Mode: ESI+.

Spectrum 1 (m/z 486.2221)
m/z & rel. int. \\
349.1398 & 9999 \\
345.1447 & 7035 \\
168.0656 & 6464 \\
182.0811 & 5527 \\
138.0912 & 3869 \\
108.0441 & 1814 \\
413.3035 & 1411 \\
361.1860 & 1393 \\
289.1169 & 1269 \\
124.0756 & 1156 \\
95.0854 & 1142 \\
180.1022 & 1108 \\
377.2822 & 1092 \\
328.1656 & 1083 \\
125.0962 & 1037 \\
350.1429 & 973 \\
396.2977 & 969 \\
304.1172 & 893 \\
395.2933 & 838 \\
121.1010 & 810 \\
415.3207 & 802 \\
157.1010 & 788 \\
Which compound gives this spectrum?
Tentative formulas, best first: C25H32N3O7+ 0.08. By mass alone: 168.0656 C8H10NO3+, 157.1010 C12H13+, 125.0962 C8H13O+, 121.1010 C9H13+, 95.0854 C7H11+. RT = 3.6 min

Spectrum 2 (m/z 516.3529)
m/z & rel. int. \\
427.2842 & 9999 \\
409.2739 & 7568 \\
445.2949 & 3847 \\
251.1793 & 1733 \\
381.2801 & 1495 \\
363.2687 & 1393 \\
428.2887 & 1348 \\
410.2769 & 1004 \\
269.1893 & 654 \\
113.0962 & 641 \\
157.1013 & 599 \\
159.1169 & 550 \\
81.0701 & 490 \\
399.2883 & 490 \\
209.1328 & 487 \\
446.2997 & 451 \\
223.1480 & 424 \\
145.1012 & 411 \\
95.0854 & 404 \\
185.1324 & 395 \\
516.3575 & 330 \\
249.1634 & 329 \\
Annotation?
C27H50NO8+; most likely C27H46O8 as [M+NH4]+. No structure assigned. Class: Steroids and steroid derivatives. RT = 3.5 min.
Peaks:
- 516.3575 C27H50NO8+ precursor
- 445.2949 C27H41O5+
- 427.2842 C27H39O4+
- 399.2883 C26H39O3+
- 381.2801 C26H37O2+
- 269.1893 C19H25O+
- 251.1793 C19H23+
- 223.1480 C17H19+
- 209.1328 C16H17+
- 159.1169 C12H15+
- 157.1013 C12H13+
- 145.1012 C11H13+
- 113.0962 C7H13O+
- 95.0854 C7H11+
- 81.0701 C6H9+

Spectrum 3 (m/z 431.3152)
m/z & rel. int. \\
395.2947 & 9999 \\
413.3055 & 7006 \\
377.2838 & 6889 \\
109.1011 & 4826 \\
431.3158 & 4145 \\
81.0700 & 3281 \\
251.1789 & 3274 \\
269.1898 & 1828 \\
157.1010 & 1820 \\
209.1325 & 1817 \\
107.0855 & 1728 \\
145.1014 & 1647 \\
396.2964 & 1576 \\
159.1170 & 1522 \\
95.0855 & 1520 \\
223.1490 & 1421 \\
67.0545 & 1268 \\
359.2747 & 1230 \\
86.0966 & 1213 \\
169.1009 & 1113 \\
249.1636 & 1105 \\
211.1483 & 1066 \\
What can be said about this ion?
Losses from the precursor: H2O to 413.3055, 2 H2O to 395.2947, 3 H2O to 377.2838. By mass alone: 169.1009 C13H13+, 159.1170 C12H15+, 157.1010 C12H13+, 145.1014 C11H13+, 109.1011 C8H13+, 107.0855 C8H11+, 95.0855 C7H11+, 86.0966 C5H12N+, 81.0700 C6H9+, 67.0545 C5H7+. RT = 3.4 min

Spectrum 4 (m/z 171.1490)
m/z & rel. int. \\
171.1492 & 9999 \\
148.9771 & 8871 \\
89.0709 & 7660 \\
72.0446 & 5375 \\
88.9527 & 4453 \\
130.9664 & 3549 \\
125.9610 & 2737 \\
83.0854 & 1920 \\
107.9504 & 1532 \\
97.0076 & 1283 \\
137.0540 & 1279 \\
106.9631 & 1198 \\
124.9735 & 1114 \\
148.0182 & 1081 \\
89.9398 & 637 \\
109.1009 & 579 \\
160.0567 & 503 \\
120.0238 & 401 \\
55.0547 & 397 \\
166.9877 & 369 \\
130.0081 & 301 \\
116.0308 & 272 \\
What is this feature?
Composition C9H19N2O+; not identified further. Some main peaks are unassigned, so the spectrum may be mixed. RT = 3.5 min

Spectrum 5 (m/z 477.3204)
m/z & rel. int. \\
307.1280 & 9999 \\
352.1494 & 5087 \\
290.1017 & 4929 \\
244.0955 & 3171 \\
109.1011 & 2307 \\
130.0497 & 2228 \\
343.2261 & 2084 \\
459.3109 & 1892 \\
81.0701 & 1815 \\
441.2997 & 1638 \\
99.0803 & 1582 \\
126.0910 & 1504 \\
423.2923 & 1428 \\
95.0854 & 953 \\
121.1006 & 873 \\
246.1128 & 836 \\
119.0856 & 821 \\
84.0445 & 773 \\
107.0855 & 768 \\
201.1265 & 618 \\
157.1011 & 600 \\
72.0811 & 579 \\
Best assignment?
Best ion formula, uncertain: C28H45O6+. Some main peaks are unassigned, so the spectrum may be mixed. RT = 3.5 min

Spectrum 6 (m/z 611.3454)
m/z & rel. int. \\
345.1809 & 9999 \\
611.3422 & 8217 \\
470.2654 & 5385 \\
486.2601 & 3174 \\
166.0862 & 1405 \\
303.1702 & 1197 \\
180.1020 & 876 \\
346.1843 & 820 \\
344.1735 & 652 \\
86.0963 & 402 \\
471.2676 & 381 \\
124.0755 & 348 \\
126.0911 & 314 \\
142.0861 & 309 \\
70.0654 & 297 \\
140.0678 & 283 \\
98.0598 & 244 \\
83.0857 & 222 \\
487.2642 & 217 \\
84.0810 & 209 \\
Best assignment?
C33H47N4O7+; most likely C33H46N4O7 as [M+H]+. No structure assigned. Class: Tetrapyrroles and derivatives. RT = 3.5 min.
Peaks:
- 611.3422 C33H47N4O7+ precursor
- 486.2601 C26H36N3O6+
- 470.2654 C26H36N3O5+
- 345.1809 C19H25N2O4+
- 303.1702 C17H23N2O3+
- 180.1020 C10H14NO2+
- 166.0862 C9H12NO2+
- 86.0963 C5H12N+
Possible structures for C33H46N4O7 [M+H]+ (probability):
- CCC1C(C=C2NC(Cc3[nH]c(CC4NC(=O)C(C(C)O)=C4C)c(C)c3CCC(=O)O)=C(CCC(=O)O)C2C)NC(=O)C1C: 9%
- CCC1C(CC2=NC(Cc3[nH]c(CC4NC(=O)C(CCO)=C4C)c(C)c3CCC(=O)O)C(CCC(=O)O)=C2C)NC(=O)C1C (in silico): 7%
- CCC1=C(C)C(Cc2[nH]c(Cc3[nH]c(CC4NC(=O)C(C)C4CCO)c(C)c3CCC(=O)O)c(CCC(=O)O)c2C)NC1=O (in silico): 4%
- other: 80%

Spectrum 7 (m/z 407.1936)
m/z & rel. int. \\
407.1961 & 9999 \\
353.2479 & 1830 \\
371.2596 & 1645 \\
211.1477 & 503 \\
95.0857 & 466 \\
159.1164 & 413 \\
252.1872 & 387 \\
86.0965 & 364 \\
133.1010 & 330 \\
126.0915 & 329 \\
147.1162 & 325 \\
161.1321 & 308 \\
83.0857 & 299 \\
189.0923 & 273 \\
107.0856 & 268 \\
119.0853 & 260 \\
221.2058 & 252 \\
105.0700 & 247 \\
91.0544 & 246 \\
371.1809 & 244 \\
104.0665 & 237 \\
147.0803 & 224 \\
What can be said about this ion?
By mass alone: 161.1321 C12H17+, 159.1164 C12H15+, 147.1162 C11H15+, 133.1010 C10H13+, 126.0915 C7H12NO+, 119.0853 C9H11+, 107.0856 C8H11+, 105.0700 C8H9+, 95.0857 C7H11+, 91.0544 C7H7+, 86.0965 C5H12N+, 83.0857 C6H11+. Often a marker: 86.0965 (leucine or isoleucine immonium); isomers are possible. RT = 3.5 min

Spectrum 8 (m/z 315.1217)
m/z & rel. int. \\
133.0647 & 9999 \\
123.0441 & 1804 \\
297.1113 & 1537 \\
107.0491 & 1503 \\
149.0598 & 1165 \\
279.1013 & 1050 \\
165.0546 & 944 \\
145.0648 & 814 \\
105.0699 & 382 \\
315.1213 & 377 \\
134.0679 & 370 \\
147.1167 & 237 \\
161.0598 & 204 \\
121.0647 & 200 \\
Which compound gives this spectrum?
[M+H]+ of C18H18O5; a weak lead is 6-Hydroxyenterolactone, O=C1OCC(Cc2cccc(O)c2)C1Cc1cc(O)ccc1O or something close to it. Class: Furanoid lignans. RT = 3.6 min.
Peaks:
- 315.1213 C18H19O5+ precursor
- 297.1113 C18H17O4+
- 279.1013 C18H15O3+
- 165.0546 C9H9O3+
- 149.0598 C9H9O2+
- 145.0648 C10H9O+
- 133.0647 C9H9O+
- 123.0441 C7H7O2+
- 107.0491 C7H7O+
Possible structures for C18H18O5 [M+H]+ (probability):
- 5-Hydroxyenterolactone, O=C1OCC(Cc2cccc(O)c2)C1Cc1cc(O)cc(O)c1: 26%
- 4'-Hydroxyenterolactone, O=C1OCC(Cc2ccc(O)c(O)c2)C1Cc1cccc(O)c1: 10%
- 4-Hydroxyenterolactone, O=C1OCC(Cc2cccc(O)c2)C1Cc1ccc(O)c(O)c1: 8%
- 6'-Hydroxyenterolactone, O=C1OCC(Cc2cc(O)ccc2O)C1Cc1cccc(O)c1: 4%
- 6-Hydroxyenterolactone, O=C1OCC(Cc2cccc(O)c2)C1Cc1cc(O)ccc1O: 4%
- other: 48%

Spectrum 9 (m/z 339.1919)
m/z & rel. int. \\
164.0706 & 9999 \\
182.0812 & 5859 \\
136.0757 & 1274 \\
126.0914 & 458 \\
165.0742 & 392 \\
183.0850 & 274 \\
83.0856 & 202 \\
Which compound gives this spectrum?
Best ion formula, uncertain: C20H28NaO3+. Another ion of the same compound would help confirm this. Some main peaks are unassigned, so the spectrum may be mixed. RT = 3.4 min

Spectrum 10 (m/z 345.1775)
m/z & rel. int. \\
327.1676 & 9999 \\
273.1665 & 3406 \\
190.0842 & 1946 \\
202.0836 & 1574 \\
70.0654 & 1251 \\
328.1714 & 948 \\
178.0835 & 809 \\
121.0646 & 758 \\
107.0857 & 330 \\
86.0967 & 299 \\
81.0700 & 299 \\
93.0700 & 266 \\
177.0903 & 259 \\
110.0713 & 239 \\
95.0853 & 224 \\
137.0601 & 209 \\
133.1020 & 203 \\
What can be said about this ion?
Losses from the precursor: H2O to 327.1676. By mass alone: 70.0654 C4H8N+. RT = 3.4 min

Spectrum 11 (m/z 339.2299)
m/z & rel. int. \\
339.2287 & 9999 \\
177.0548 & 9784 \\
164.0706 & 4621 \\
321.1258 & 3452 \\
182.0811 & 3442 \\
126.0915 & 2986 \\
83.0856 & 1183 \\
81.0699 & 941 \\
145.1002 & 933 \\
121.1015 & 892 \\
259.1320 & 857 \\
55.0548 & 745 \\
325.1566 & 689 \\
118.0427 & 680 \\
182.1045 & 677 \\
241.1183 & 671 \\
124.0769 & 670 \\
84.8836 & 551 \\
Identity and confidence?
Best ion formula, uncertain: C21H32NaO2+. Another ion of the same compound would help confirm this. Some main peaks are unassigned, so the spectrum may be mixed. RT = 3.5 min

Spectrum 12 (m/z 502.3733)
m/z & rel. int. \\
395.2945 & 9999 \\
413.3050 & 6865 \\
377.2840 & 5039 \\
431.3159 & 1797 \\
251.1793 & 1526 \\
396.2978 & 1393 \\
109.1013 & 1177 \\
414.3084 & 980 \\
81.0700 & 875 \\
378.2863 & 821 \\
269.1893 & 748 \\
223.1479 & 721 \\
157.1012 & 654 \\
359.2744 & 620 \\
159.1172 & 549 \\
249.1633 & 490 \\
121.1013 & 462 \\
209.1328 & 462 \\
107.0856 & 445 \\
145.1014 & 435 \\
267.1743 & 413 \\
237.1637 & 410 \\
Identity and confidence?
C27H52NO7+; most likely C27H48O7 as [M+NH4]+. No structure assigned. Some main peaks are unassigned, so the spectrum may be mixed. RT = 3.4 min

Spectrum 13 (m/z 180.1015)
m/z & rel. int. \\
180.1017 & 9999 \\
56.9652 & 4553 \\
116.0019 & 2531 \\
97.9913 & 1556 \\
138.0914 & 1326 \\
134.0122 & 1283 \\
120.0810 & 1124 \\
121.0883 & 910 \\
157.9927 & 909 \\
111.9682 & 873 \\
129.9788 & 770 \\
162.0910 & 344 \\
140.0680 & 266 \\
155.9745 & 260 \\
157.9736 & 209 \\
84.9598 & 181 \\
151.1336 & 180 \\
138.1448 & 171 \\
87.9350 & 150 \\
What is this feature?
Composition C10H14NO2+; not identified further. RT = 3.6 min

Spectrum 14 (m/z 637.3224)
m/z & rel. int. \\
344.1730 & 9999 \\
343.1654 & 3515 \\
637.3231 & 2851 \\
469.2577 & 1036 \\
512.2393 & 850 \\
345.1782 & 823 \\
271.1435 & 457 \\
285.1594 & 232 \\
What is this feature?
Best ion formula, uncertain: C34H45N4O8+. Another ion of the same compound would help confirm this. RT = 3.6 min.
Peaks:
- 637.3231 C34H45N4O8+ precursor
- 512.2393 C27H34N3O7+
- 344.1730 C19H24N2O4+•
- 343.1654 C19H23N2O4+
- 271.1435 C16H19N2O2+

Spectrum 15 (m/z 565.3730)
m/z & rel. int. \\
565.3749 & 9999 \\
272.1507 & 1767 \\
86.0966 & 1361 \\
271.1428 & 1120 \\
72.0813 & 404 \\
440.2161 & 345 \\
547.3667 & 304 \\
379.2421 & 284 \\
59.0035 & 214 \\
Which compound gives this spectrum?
By mass alone: 86.0966 C5H12N+, 72.0813 C4H10N+. Often a marker: 86.0966 (leucine or isoleucine immonium); isomers are possible. RT = 3.5 min

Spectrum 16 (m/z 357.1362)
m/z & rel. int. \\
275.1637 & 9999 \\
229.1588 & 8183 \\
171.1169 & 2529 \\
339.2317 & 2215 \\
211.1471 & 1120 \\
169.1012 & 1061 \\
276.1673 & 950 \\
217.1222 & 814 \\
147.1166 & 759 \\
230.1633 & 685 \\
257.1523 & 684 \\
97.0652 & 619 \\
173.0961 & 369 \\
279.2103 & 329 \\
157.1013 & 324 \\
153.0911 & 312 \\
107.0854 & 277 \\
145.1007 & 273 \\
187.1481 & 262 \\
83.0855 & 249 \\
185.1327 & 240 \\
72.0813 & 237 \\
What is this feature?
Best ion formula, uncertain: C17H25O6S+. This scan alone may not settle the call. RT = 3.6 min.
Peaks:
- 275.1637 C17H23O3+
- 257.1523 C17H21O2+
- 229.1588 C16H21O+
- 217.1222 C14H17O2+
- 211.1471 C16H19+
- 171.1169 C13H15+
- 169.1012 C13H13+
- 147.1166 C11H15+
- 97.0652 C6H9O+

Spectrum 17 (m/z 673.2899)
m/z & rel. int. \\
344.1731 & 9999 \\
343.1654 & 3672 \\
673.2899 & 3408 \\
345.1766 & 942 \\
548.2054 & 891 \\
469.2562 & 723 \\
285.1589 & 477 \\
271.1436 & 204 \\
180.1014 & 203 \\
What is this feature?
Tentative formulas, best first: C41H41N2O7+ 0.08. RT = 3.4 min

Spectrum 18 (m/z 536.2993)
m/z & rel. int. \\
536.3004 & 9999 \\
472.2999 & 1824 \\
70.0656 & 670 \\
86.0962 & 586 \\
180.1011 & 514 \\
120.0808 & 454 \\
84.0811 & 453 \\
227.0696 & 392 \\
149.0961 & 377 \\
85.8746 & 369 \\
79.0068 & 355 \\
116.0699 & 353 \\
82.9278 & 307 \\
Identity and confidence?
By mass alone: 149.0961 C10H13O+, 120.0808 C8H10N+, 116.0699 C5H10NO2+, 86.0962 C5H12N+, 84.0811 C5H10N+, 70.0656 C4H8N+. Often a marker: 120.0808 (phenylalanine immonium), 86.0962 (leucine or isoleucine immonium), 84.0811 (lysine or pipecolate immonium); isomers are possible. RT = 3.6 min

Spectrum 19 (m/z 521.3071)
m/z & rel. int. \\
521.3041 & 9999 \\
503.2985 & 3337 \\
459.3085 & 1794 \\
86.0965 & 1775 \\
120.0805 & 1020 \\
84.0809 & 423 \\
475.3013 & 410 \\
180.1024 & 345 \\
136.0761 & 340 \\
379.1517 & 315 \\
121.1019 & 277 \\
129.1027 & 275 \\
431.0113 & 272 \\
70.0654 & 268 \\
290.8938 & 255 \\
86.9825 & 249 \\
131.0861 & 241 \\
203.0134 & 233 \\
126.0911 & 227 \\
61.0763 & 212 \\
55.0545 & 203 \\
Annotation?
Tentative formulas, best first: C24H45N2O10+ 0.70; C25H41N6O6+ 0.15. The first would be C24H44N2O10 as [M+H]+. Under C24H45N2O10+: main product ions: 503.2985 C24H43N2O9+, 475.3013 C23H43N2O8+, 459.3085 C23H43N2O7+, 180.1024 C10H14NO2+, 136.0761 C8H10NO+, 131.0861 C10H11+, 129.1027 C6H13N2O+, 126.0911 C7H12NO+, 121.1019 C9H13+, 120.0805 C8H10N+, 86.0965 C5H12N+, 84.0809 C5H10N+, 70.0654 C4H8N+, 61.0763 C2H9N2+, 55.0545 C4H7+. Losses from the precursor: H2O to 503.2985, CH2O2 to 475.3013. RT = 3.5 min

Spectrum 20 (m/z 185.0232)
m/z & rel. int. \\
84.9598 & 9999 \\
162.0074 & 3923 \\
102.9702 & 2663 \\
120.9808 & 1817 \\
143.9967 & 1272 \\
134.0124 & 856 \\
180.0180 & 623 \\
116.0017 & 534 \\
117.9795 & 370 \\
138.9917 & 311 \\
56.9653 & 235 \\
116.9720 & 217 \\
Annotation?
Probably not a sample metabolite as such: calcium adduct ion, CaC5H9N2O3+. RT = 3.4 min

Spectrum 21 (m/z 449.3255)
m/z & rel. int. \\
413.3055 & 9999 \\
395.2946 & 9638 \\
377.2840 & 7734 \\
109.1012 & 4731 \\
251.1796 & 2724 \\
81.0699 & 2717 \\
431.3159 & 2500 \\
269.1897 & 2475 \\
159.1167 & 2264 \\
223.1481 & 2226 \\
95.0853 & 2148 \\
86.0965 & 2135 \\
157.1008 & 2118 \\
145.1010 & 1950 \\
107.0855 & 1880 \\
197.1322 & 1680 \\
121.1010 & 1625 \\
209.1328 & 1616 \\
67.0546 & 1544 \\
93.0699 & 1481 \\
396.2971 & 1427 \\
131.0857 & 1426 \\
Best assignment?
Losses from the precursor: H2O to 431.3159, 2 H2O to 413.3055, 3 H2O to 395.2946. By mass alone: 159.1167 C12H15+, 157.1008 C12H13+, 145.1010 C11H13+, 131.0857 C10H11+, 121.1010 C9H13+, 109.1012 C8H13+, 107.0855 C8H11+, 95.0853 C7H11+, 93.0699 C7H9+, 86.0965 C5H12N+, 81.0699 C6H9+, 67.0546 C5H7+. Often a marker: 86.0965 (leucine or isoleucine immonium); isomers are possible. RT = 3.4 min

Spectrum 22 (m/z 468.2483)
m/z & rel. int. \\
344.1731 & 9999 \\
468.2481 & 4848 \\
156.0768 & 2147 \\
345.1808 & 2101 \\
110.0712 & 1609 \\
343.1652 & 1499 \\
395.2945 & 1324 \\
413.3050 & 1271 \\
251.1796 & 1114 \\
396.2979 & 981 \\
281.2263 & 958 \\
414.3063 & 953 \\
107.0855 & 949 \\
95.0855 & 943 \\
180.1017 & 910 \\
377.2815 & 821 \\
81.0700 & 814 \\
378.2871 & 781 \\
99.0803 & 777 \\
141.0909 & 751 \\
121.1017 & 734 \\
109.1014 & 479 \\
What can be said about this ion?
Best ion formula, uncertain: C26H34N3O5+. Possibly formed in the source. RT = 3.6 min.
Peaks:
- 468.2481 C26H34N3O5+ precursor
- 345.1808 C19H25N2O4+
- 344.1731 C19H24N2O4+•
- 343.1652 C19H23N2O4+
- 281.2263 C21H29+
- 251.1796 C19H23+
- 180.1017 C10H14NO2+
- 156.0768 C6H10N3O2+
- 141.0909 C8H13O2+
- 121.1017 C9H13+
- 110.0712 C5H8N3+
- 109.1014 C8H13+
- 107.0855 C8H11+
- 99.0803 C6H11O+
- 95.0855 C7H11+
- 81.0700 C6H9+

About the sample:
Species: Rattus norvegicus
Instrument: maXis
Study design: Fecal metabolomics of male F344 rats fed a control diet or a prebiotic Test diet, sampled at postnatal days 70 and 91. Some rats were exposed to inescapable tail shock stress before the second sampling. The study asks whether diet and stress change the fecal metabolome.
Material: feces
Method: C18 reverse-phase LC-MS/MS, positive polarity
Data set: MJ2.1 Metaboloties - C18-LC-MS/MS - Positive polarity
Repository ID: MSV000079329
